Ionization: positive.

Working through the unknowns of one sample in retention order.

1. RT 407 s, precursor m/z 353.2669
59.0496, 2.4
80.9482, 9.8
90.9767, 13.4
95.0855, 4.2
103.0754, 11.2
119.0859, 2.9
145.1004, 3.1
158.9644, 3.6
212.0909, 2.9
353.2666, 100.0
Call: Fragments with one fitting formula: 119.0859 C9H11+, 103.0754 C5H11O2+, 95.0855 C7H11+, 59.0496 C3H7O+.

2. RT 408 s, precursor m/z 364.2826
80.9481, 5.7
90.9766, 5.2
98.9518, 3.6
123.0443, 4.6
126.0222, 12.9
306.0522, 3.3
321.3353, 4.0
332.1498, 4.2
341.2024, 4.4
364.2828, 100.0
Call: The ion is C20H39NNaO3+. Another ion of the same compound would help confirm this.

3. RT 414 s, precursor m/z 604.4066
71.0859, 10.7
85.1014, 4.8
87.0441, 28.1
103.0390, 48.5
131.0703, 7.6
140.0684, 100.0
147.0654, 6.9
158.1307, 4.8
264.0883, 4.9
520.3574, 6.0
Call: Ion C31H58NO10+, likely [M+NH4]+ of C31H54O10; structure open. Some main peaks are unassigned, so the spectrum may be mixed.

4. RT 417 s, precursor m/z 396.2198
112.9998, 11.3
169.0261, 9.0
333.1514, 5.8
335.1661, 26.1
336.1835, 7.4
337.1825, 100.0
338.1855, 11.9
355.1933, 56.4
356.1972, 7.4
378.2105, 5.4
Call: Formula candidates: C21H34NO4S+, score 0.75. If C21H34NO4S+: fragments: 378.2105 C21H32NO3S+, 355.1933 C19H31O4S+, 337.1825 C19H29O3S+, 335.1661 C19H27O3S+, 333.1514 C19H25O3S+.

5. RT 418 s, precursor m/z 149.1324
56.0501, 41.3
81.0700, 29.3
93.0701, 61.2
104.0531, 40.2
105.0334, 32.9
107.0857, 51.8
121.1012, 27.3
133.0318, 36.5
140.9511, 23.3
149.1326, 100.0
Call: The ion is C11H17+. This scan alone may not settle the call.

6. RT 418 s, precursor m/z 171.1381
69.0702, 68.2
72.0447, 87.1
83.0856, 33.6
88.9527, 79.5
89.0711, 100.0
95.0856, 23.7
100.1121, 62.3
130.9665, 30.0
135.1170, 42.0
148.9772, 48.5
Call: The ion is C10H19O2+.

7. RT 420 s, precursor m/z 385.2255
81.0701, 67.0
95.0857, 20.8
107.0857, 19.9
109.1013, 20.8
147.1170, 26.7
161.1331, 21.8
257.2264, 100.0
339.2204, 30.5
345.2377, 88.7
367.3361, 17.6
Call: Neutral losses: CH2O2 to 339.2204. Fragments with one fitting formula: 161.1331 C12H17+, 147.1170 C11H15+, 109.1013 C8H13+, 107.0857 C8H11+, 95.0857 C7H11+, 81.0701 C6H9+.

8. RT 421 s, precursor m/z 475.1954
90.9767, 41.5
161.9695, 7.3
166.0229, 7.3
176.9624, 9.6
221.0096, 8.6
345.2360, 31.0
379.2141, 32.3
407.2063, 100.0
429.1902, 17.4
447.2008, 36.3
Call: Neutral losses: CO to 447.2008, CH2O2 to 429.1902.

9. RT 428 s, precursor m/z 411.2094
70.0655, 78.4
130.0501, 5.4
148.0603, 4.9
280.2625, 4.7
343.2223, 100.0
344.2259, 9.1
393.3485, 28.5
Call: Fragments with one fitting formula: 130.0501 C5H8NO3+, 70.0655 C4H8N+.

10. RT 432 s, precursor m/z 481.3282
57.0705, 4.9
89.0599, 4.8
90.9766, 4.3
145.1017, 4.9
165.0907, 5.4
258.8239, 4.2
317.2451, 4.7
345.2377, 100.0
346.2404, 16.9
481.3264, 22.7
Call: Formula candidates: C26H45N2O6+, score 0.18.

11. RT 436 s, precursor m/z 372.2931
70.0656, 32.7 <C4H8N+>
71.0496, 23.3 <C4H7O+>
90.0373, 19.8 <C3H8NS+>
90.9766, 47.8
101.0419, 44.7 <C5H9S+>
118.0686, 72.4 <C5H12NS+>
119.0524, 19.9 <C5H11OS+>
136.0792, 100.0 <C5H14NOS+>
324.2901, 45.2 <C20H38NO2+ loss of CH4S>
354.2837, 66.9 <C21H40NOS+ loss of H2O>
Call: Ion C21H42NO2S+, likely [M+H]+ of C21H41NO2S; structure open.
Ranked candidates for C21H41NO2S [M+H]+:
- CCCCCCC=CCCCCCCCC(=O)NC(CO)CCSC (in silico) (13%)
- something else (87%)

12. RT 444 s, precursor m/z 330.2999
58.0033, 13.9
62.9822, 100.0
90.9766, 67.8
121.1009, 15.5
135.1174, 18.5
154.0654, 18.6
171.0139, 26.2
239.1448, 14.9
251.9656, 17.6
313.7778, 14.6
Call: Ion formula probably C19H40NO3+. Some main peaks are unassigned, so the spectrum may be mixed.

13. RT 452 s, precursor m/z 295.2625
69.0702, 91.6 <C5H9+>
81.0700, 78.8 <C6H9+>
83.0857, 73.4 <C6H11+>
90.9767, 100.0
95.0856, 77.8 <C7H11+>
97.1012, 70.3 <C7H13+>
109.1012, 46.0 <C8H13+>
133.1012, 40.7 <C10H13+>
245.2265, 79.9 <C18H29+ loss of CH6O2>
263.2370, 58.5 <C18H31O+ loss of CH4O>
Call: The ion is C19H35O2+. Class: Fatty Acyls.

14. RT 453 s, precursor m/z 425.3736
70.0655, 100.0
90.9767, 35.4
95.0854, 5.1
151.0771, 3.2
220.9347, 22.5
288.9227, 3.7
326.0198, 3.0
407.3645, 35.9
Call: Neutral losses: H2O to 407.3645. Fragments with one fitting formula: 95.0854 C7H11+, 70.0655 C4H8N+.

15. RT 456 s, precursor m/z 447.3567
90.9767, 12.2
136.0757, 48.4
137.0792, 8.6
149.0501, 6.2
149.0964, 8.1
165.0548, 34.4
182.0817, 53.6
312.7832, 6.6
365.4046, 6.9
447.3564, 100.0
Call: Fragments with one fitting formula: 149.0964 C10H13O+, 136.0757 C8H10NO+.

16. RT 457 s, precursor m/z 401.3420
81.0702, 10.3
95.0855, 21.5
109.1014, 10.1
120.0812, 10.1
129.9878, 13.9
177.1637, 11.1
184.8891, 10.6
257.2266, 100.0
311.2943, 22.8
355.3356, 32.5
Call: Neutral losses: CH2O2 to 355.3356. Formula candidates: C27H45O2+, score 0.86. If C27H45O2+: peaks explained: 355.3356 C26H43+, 311.2943 C20H39O2+, 257.2266 C19H29+, 177.1637 C13H21+, 109.1014 C8H13+, 95.0855 C7H11+, 81.0702 C6H9+.

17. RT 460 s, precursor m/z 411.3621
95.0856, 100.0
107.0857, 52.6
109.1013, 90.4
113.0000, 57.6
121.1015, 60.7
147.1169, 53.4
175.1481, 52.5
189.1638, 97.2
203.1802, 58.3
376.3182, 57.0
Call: Fragments with one fitting formula: 147.1169 C11H15+, 121.1015 C9H13+, 109.1013 C8H13+, 107.0857 C8H11+, 95.0856 C7H11+.

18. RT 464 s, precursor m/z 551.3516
74.0603, 23.2 <C3H8NO+>
81.0700, 16.3 <C6H9+>
95.0856, 7.5 <C7H11+>
109.1010, 6.6 <C8H13+>
116.0708, 13.9 <C5H10NO2+>
119.0161, 5.8 <C4H7O2S+>
121.1013, 7.6 <C9H13+>
135.1171, 6.1 <C10H15+>
136.0427, 100.0 <C4H10NO2S+>
144.0657, 16.6 <C6H10NO3+>
Call: Ion formula probably C30H51N2O5S+.

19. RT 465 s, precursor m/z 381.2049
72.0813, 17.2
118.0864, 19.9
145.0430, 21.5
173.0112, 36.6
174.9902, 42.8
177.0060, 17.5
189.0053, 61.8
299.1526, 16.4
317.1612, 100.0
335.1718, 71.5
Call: Fragments with one fitting formula: 118.0864 C5H12NO2+, 72.0813 C4H10N+.

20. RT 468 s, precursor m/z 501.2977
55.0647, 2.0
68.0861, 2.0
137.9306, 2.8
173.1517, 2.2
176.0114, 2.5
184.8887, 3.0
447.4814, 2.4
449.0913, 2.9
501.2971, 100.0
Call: Ion formula probably C31H42NaO4+. Another ion of the same compound would help confirm this.

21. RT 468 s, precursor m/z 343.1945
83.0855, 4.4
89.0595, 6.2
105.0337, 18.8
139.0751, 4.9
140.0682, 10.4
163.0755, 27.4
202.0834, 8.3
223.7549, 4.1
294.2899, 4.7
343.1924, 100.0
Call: Fragments with one fitting formula: 89.0595 C4H9O2+, 83.0855 C6H11+.

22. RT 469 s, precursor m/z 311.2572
67.0547, 40.4 <C5H7+>
69.0703, 49.8 <C5H9+>
81.0702, 57.8 <C6H9+>
95.0855, 57.6 <C7H11+>
109.1011, 37.9 <C8H13+>
121.1012, 40.2 <C9H13+>
139.1119, 40.2 <C9H15O+>
184.8894, 38.0
270.2786, 100.0
279.2314, 85.1 <C18H31O2+ loss of CH4O>
Call: The ion is C19H35O3+. Class: Fatty Acyls.

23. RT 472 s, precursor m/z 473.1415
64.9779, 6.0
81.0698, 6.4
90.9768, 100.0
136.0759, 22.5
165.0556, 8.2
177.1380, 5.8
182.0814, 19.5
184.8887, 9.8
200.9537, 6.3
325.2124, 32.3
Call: Fragments with one fitting formula: 136.0759 C8H10NO+, 81.0698 C6H9+.

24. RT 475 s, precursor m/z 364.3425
57.0706, 12.0 <C4H9+>
71.0859, 29.3 <C5H11+>
80.9481, 8.0
85.1012, 13.2 <C6H13+>
89.0599, 100.0
90.9769, 23.0
133.0859, 24.7
151.0966, 92.3 <C6H15O4+>
241.7537, 6.7
347.3174, 14.1 <C20H43O4+ loss of NH3>
Call: [M+NH4]+ of C20H42O4; a weak lead is 2-[2-(2-tetradecoxyethoxy)ethoxy]ethanol, CCCCCCCCCCCCCCOCCOCCOCCO or something close to it. Class: Organooxygen compounds.
Ranked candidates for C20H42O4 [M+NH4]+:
- 2-[2-(2-tetradecoxyethoxy)ethoxy]ethanol, CCCCCCCCCCCCCCOCCOCCOCCO (35%)
- something else (65%)

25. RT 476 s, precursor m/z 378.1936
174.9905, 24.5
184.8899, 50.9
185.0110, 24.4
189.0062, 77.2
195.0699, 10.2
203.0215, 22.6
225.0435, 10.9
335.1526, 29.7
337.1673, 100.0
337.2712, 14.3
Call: Likely metal adduct ion.

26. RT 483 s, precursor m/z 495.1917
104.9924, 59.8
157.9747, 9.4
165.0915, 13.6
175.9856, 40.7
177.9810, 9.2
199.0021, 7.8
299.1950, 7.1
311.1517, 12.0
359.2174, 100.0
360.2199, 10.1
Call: Fragments with one fitting formula: 165.0915 C10H13O2+.

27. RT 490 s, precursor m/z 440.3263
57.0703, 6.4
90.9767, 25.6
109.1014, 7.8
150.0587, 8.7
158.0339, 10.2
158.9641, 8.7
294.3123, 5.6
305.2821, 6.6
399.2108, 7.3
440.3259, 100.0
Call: Fragments with one fitting formula: 109.1014 C8H13+, 57.0703 C4H9+.

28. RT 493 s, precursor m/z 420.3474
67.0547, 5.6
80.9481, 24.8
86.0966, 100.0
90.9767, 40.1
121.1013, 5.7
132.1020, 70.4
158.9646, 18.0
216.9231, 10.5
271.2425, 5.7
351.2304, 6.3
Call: Fragments with one fitting formula: 132.1020 C6H14NO2+, 121.1013 C9H13+, 86.0966 C5H12N+, 67.0547 C5H7+.

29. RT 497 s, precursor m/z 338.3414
69.0704, 30.7 <C5H9+>
81.0704, 14.4 <C6H9+>
83.0858, 46.7 <C6H11+>
95.0855, 32.4 <C7H11+>
97.1013, 36.7 <C7H13+>
121.1019, 14.1 <C9H13+>
184.8894, 100.0
296.1501, 13.9
321.3147, 36.6 <C22H41O+ loss of NH3>
338.3421, 54.3 <C22H44NO+ precursor>
Call: The ion is C22H44NO+.

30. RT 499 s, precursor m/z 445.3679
69.0704, 9.8 <C5H9+>
81.0702, 6.9 <C6H9+>
83.0856, 10.0 <C6H11+>
90.9768, 26.6
97.1014, 10.0 <C7H13+>
149.0960, 6.9 <C10H13O+>
165.0911, 100.0 <C10H13O2+>
166.0949, 7.7
205.1224, 16.4 <C13H17O2+>
377.2414, 25.8
Call: Ion C29H49O3+, likely [M+H]+ of C29H48O3; structure open. Class: Prenol lipids.
Ranked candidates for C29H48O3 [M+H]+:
- Cc1c(C)c2c(c(C)c1O)CC(=O)C(C)(CCCC(C)CCCC(C)CCCC(C)C)O2 (13%)
- Cc1c(C)c2c(c(C)c1O)CCC(C)(CCCC(C)CCCC(C)CCCC1(C)CO1)O2 (in silico) (3%)
- something else (84%)
